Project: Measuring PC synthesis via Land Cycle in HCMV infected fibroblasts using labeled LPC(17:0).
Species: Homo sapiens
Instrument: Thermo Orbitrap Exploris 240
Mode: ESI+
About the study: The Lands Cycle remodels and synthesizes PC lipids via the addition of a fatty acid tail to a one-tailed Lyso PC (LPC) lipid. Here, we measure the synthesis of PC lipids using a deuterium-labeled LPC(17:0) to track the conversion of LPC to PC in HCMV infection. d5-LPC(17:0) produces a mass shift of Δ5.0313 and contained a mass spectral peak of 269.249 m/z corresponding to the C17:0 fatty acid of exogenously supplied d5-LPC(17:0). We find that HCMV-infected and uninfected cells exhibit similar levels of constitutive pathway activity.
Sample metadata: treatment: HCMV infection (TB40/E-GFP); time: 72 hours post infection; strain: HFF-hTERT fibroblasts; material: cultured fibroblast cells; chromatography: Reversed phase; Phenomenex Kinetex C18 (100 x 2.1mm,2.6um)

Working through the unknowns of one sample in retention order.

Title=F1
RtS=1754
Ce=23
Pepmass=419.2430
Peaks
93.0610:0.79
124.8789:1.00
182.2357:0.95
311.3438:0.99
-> Best ion formula, uncertain: C24H35O6+. Another ion of the same compound would help confirm this. Some main peaks are unassigned, so the spectrum may be mixed. The spectrum may be mixed.

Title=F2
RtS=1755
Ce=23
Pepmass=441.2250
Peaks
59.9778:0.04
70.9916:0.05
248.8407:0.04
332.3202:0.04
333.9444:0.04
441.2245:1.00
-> Best ion formula, uncertain: C24H34NaO6+. This scan alone may not settle the call.

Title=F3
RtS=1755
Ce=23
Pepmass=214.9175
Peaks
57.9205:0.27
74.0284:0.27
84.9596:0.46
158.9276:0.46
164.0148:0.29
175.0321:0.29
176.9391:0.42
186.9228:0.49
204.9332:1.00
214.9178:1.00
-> Likely inorganic or metal-containing ion.
